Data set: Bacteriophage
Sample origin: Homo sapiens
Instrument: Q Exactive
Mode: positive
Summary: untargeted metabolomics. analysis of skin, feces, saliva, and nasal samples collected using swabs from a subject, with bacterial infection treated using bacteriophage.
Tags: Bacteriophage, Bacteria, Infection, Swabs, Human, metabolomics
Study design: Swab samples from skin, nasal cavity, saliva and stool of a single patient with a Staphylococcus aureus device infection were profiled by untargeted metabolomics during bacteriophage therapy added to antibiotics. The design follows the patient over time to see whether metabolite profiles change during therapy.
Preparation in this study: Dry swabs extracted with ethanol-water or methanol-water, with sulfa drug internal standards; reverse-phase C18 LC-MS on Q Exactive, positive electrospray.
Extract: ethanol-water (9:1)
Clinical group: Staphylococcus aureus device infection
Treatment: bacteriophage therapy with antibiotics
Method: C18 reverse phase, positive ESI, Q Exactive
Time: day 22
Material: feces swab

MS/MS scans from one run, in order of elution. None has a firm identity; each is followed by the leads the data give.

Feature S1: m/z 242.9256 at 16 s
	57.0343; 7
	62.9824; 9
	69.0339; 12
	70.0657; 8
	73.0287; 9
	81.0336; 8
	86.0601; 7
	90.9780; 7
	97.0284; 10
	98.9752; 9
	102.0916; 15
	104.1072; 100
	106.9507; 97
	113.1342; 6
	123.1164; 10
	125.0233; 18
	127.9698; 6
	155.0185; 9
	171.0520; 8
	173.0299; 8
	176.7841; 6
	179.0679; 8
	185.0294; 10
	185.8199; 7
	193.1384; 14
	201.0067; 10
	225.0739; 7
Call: Formula: undetermined. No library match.

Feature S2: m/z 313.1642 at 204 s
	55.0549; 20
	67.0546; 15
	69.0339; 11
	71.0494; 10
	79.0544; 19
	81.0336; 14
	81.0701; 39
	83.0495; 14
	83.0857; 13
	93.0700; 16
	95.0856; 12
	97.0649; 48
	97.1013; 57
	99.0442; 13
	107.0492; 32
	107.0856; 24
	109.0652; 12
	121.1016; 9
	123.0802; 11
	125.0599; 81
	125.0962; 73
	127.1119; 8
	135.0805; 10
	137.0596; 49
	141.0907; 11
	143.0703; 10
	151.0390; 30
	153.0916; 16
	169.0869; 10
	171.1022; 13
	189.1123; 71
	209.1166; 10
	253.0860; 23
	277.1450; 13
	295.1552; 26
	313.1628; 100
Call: Ranked ion formulas (unconfirmed): C16H25O6+, score 0.86. Under C16H25O6+: peaks explained: 295.1552 C16H23O5+, 209.1166 C12H17O3+, 189.1123 C9H17O4+, 171.1022 C9H15O3+, 169.0869 C9H13O3+, 153.0916 C9H13O2+, 151.0390 C8H7O3+, 143.0703 C7H11O3+, 141.0907 C8H13O2+, 137.0596 C8H9O2+, 135.0805 C9H11O+, 127.1119 C8H15O+, 125.0962 C8H13O+, 125.0599 C7H9O2+, 123.0802 C8H11O+, 121.1016 C9H13+, 109.0652 C7H9O+, 107.0856 C8H11+, 107.0492 C7H7O+, 99.0442 C5H7O2+, 97.1013 C7H13+, 97.0649 C6H9O+, 95.0856 C7H11+, 93.0700 C7H9+, 83.0857 C6H11+, 83.0495 C5H7O+, 81.0701 C6H9+, 81.0336 C5H5O+, 79.0544 C6H7+, 71.0494 C4H7O+, 69.0339 C4H5O+, 67.0546 C5H7+, 55.0549 C4H7+. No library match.

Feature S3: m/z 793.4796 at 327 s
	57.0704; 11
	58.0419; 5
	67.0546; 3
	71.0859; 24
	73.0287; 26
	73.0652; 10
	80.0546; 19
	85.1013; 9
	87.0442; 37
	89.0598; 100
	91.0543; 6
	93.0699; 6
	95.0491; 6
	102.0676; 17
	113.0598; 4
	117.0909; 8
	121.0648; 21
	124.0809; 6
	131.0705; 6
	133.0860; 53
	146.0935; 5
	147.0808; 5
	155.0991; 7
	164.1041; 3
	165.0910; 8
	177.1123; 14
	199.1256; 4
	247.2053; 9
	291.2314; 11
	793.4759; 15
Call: Small ions: 133.0860 C6H13O3+, 131.0705 C6H11O3+, 121.0648 C8H9O+, 117.0909 C6H13O2+, 95.0491 C6H7O+, 93.0699 C7H9+, 91.0543 C7H7+, 89.0598 C4H9O2+, 87.0442 C4H7O2+, 85.1013 C6H13+, 73.0652 C4H9O+, 73.0287 C3H5O2+, 71.0859 C5H11+, 57.0704 C4H9+. Commonly read as 133.0860 (polyethylene glycol unit), 89.0598 (polyethylene glycol unit), though other structures fit. Formula: undetermined. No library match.

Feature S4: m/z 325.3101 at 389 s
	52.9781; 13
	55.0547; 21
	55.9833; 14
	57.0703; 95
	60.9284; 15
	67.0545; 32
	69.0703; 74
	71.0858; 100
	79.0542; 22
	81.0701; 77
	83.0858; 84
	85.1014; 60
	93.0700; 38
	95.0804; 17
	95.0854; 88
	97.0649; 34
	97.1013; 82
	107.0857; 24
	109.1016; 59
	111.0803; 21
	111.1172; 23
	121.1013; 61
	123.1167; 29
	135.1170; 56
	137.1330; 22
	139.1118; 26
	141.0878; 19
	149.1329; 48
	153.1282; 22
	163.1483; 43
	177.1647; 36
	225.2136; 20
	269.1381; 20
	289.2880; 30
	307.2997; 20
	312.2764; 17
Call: Probably FA 21:1, C21H40O2, as [M+H]+. Estimated probability 0.79.
Peak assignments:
- 307.2997 C21H39O+
- 177.1647 C13H21+
- 163.1483 C12H19+
- 153.1282 C10H17O+
- 149.1329 C11H17+
- 139.1118 C9H15O+
- 137.1330 C10H17+
- 135.1170 C10H15+
- 123.1167 C9H15+
- 121.1013 C9H13+
- 111.1172 C8H15+
- 111.0803 C7H11O+
- 109.1016 C8H13+
- 107.0857 C8H11+
- 97.1013 C7H13+
- 97.0649 C6H9O+
- 95.0854 C7H11+
- 93.0700 C7H9+
- 85.1014 C6H13+
- 83.0858 C6H11+
- 81.0701 C6H9+
- 79.0542 C6H7+
- 71.0858 C5H11+
- 69.0703 C5H9+
- 67.0545 C5H7+
- 57.0703 C4H9+
- 55.0547 C4H7+
